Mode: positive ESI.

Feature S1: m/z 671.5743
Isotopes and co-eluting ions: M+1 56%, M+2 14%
81.070 ... 2 "C6H9+", 95.086 ... 3 "C7H11+", 109.101 ... 2 "C8H13+", 119.086 ... 1, 121.101 ... 1, 133.102 ... 1, 135.117 ... 2 "C10H15+", 147.117 ... 4 "C11H15+", 149.134 ... 2, 161.133 ... 3 "C12H17+", 175.149 ... 2 "C13H19+", 303.229 ... 40 "C18H32NaO2+", 369.349 ... 4, 671.573 ... 100 "C45H76NaO2+ (precursor)"
-> A weak lead: CE 18:2, C45H76O2, [M+Na]+. Estimated probability 0.57. Observed at 18.9 min. Collision energy 32.

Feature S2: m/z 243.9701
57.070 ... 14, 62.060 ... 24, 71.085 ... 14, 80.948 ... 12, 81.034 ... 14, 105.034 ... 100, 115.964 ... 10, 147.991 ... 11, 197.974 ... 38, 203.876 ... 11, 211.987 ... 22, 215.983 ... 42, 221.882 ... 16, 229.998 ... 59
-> Not annotated. The spectrum may be mixed. Observed at 19.5 min. Collision energy 32.

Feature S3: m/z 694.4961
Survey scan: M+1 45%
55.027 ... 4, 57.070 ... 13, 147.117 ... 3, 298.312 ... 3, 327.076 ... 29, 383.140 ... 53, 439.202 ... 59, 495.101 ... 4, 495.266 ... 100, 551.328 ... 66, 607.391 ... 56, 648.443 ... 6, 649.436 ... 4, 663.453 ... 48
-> Precursor loses CH5N to 663.453. By mass alone: 57.070 C4H9+. Observed at 19.1 min. Collision energy 32.

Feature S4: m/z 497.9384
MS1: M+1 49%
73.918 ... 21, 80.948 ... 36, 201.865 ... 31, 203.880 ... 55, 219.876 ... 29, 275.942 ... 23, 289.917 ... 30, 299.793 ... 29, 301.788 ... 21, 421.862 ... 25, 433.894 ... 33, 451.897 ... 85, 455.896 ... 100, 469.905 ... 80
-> Reads as inorganic or metal-containing ion. Estimated probability 0.80. Observed at 19.3 min. Collision energy 32.

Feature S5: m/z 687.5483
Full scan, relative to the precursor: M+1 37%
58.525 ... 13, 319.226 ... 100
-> The ion is C45H76KO2+. This ion alone may not settle the call. Observed at 19.0 min. Collision energy 32.

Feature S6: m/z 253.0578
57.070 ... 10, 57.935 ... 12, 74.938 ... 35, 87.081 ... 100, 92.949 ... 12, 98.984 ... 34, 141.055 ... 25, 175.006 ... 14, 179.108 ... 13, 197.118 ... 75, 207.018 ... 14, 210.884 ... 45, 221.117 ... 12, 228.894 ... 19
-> By mass alone: 141.055 C7H9O3+, 87.081 C5H11O+, 57.070 C4H9+. The spectrum may be mixed. Observed at 18.8 min. Collision energy 32.

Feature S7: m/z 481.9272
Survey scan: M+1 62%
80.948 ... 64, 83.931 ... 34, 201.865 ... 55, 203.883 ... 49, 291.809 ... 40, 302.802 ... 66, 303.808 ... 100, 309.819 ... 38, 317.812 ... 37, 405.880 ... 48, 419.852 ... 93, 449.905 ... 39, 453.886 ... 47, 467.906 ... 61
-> Reads as inorganic or metal-containing ion. Estimated probability 0.65. Observed at 19.3 min. Collision energy 32.

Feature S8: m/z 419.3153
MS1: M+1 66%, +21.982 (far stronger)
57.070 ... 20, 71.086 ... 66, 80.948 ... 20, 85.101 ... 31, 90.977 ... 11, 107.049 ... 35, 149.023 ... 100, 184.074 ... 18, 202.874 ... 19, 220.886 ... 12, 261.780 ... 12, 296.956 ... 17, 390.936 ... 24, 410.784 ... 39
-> By mass alone: 107.049 C7H7O+, 85.101 C6H13+, 71.086 C5H11+, 57.070 C4H9+. Observed at 19.3 min. Collision energy 32.

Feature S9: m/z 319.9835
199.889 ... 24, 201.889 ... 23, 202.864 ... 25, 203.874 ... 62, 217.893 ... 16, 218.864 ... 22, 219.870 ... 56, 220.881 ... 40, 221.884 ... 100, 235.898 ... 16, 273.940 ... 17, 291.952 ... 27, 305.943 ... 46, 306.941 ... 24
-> Reads as inorganic or metal-containing ion. Estimated probability 0.80. Observed at 19.0 min. Collision energy 32.

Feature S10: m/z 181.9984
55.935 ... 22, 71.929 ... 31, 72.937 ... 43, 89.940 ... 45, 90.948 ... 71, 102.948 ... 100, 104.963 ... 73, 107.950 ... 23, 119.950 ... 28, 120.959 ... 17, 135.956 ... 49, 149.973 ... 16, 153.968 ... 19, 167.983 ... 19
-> Reads as inorganic or metal-containing ion. Estimated probability 0.80. The spectrum may be mixed. Observed at 19.2 min. Collision energy 32.

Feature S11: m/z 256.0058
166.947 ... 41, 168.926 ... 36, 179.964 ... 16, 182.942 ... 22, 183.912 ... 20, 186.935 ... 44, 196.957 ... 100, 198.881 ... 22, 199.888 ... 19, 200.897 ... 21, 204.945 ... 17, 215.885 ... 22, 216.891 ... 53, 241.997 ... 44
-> Reads as inorganic or metal-containing ion. Estimated probability 0.80. Observed at 19.0 min. Collision energy 32.

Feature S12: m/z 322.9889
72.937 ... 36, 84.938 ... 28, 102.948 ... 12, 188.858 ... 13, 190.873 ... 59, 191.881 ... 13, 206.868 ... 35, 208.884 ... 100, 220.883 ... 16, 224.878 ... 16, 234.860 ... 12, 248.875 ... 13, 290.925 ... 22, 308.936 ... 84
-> Reads as inorganic or metal-containing ion. Estimated probability 0.80. The spectrum may be mixed. Observed at 18.9 min. Collision energy 32.

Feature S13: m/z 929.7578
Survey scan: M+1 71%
67.055 ... 3 "C5H7+", 81.070 ... 5 "C6H9+", 91.054 ... 2 "C7H7+", 93.070 ... 2 "C7H9+", 95.086 ... 5 "C7H11+", 105.070 ... 2 "C8H9+", 109.101 ... 2 "C8H13+", 119.085 ... 2 "C9H11+", 341.304 ... 2, 603.535 ... 4 "C39H71O4+", 625.518 ... 6, 645.487 ... 7 "C41H66NaO4+", 649.521 ... 7 "C43H69O4+", 929.758 ... 100 "C59H102NaO6+ (precursor)"
-> Best ion formula, uncertain: C59H102NaO6+. Observed at 19.4 min. Collision energy 32.

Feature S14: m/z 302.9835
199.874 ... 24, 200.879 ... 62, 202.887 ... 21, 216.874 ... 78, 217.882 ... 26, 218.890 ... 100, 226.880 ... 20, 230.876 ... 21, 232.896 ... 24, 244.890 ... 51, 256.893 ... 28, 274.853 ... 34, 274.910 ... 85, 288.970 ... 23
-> Reads as inorganic or metal-containing ion. Estimated probability 0.80. The spectrum may be mixed. Observed at 19.2 min. Collision energy 32.

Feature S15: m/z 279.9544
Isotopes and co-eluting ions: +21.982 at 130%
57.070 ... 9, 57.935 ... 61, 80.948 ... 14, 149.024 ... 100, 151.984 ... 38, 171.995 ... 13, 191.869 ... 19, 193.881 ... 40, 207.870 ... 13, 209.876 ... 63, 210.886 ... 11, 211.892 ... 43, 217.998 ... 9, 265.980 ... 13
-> Reads as inorganic or metal-containing ion. Estimated probability 0.80. Observed at 19.2 min. Collision energy 32.

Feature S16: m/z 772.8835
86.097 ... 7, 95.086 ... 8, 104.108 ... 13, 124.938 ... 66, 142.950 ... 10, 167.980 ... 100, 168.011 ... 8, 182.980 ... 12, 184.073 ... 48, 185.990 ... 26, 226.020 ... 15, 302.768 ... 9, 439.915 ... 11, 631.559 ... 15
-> By mass alone: 104.108 C5H14NO+, 95.086 C7H11+, 86.097 C5H12N+. Observed at 19.1 min. Collision energy 32.

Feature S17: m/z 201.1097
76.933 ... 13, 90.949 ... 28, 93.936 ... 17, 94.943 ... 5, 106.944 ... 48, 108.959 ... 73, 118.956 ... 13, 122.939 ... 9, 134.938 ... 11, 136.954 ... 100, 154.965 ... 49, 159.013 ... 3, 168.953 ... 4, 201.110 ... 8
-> Reads as inorganic or metal-containing ion. Estimated probability 0.80. The spectrum may be mixed. Observed at 19.2 min. Collision energy 32.

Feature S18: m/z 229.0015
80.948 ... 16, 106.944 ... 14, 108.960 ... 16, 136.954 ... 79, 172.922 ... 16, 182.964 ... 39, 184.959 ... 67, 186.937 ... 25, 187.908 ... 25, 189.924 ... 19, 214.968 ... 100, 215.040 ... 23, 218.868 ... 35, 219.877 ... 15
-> Reads as inorganic or metal-containing ion. Estimated probability 0.80. The spectrum may be mixed. Observed at 19.3 min. Collision energy 32.

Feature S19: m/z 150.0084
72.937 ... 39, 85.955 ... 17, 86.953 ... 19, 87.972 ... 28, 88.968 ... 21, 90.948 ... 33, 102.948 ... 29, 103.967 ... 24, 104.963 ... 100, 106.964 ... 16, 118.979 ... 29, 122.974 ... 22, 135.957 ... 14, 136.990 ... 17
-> Reads as inorganic or metal-containing ion. Estimated probability 0.80. The spectrum may be mixed. Observed at 19.5 min. Collision energy 32.

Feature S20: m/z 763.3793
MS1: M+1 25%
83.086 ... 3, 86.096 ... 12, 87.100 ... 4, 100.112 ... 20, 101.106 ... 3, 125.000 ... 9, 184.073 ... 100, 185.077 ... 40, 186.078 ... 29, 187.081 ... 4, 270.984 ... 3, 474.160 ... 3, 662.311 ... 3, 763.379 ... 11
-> By mass alone: 100.112 C6H14N+, 86.096 C5H12N+. Observed at 19.1 min. Collision energy 32.

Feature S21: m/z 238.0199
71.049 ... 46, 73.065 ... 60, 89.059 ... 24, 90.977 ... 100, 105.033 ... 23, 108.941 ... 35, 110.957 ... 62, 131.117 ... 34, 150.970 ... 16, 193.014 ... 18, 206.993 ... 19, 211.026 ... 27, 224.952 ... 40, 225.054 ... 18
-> By mass alone: 89.059 C4H9O2+. Observed at 19.4 min. Collision energy 32.

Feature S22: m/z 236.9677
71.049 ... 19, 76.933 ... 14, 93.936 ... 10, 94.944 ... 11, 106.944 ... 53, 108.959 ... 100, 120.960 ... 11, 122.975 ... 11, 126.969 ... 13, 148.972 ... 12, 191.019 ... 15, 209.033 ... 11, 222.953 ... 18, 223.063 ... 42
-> Reads as iron adduct ion (FeC4H6N4O3Na+). Estimated probability 0.89. The spectrum may be mixed. Observed at 19.3 min. Collision energy 32.

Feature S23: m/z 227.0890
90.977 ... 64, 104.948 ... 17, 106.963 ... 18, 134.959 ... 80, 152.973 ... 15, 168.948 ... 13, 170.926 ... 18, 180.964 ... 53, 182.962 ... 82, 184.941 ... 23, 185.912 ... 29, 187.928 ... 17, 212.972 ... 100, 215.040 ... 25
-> Reads as inorganic or metal-containing ion. Estimated probability 0.80. The spectrum may be mixed. Observed at 19.5 min. Collision energy 32.

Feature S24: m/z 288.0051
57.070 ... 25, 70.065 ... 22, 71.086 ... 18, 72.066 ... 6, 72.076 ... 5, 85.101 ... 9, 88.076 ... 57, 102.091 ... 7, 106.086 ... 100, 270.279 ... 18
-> By mass alone: 85.101 C6H13+, 71.086 C5H11+, 70.065 C4H8N+, 57.070 C4H9+. The spectrum may be mixed. Observed at 19.2 min. Collision energy 32.

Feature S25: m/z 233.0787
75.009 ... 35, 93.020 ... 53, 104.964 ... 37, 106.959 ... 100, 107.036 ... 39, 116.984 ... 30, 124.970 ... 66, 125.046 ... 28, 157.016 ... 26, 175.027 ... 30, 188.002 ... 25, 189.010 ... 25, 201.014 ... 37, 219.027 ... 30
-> By mass alone: 107.036 C4H3N4+. The spectrum may be mixed. Observed at 19.1 min. Collision energy 32.

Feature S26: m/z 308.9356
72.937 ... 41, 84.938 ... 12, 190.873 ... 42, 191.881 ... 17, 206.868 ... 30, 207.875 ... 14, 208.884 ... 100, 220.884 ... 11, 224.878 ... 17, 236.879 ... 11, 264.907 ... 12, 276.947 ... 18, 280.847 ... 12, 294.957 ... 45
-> Reads as inorganic or metal-containing ion. Estimated probability 0.65. The spectrum may be mixed. Observed at 19.3 min. Collision energy 32.

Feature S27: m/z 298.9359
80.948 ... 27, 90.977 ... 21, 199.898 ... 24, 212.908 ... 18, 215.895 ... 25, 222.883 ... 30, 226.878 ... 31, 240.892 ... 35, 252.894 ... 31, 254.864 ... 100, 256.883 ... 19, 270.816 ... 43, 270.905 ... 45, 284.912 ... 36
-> Reads as inorganic or metal-containing ion. Estimated probability 0.80. The spectrum may be mixed. Observed at 19.2 min. Collision energy 32.

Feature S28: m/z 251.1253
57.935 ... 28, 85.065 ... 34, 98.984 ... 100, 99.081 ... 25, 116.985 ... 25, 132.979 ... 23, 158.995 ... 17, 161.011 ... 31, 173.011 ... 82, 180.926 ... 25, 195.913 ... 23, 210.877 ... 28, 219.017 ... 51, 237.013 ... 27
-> By mass alone: 99.081 C6H11O+, 85.065 C5H9O+. The spectrum may be mixed. Observed at 18.9 min. Collision energy 32.

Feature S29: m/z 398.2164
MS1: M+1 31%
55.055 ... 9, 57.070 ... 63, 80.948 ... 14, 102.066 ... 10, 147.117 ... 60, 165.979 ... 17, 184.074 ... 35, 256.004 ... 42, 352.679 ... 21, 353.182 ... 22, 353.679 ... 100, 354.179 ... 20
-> By mass alone: 147.117 C11H15+, 102.066 C3H8N3O+, 57.070 C4H9+, 55.055 C4H7+. Observed at 19.1 min. Collision energy 32.

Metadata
MS platform: Thermo Q Exactive HF-X Orbitrap
This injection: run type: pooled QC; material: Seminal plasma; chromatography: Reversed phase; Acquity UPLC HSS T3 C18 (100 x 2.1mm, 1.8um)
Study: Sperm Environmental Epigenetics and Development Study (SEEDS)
